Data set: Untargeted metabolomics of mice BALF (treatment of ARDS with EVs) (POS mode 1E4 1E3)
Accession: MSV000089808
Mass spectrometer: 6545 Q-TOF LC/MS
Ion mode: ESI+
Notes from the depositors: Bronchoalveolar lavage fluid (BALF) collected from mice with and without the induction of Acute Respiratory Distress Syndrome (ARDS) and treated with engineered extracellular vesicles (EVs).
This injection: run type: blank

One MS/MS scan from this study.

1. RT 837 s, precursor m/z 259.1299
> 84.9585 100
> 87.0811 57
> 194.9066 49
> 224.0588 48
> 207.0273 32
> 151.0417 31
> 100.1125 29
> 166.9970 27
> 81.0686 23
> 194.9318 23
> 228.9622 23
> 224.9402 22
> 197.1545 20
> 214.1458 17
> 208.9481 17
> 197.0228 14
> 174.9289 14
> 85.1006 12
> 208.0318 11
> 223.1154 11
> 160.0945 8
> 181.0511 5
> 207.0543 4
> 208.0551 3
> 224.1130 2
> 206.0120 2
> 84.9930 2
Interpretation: No formula scored well. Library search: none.
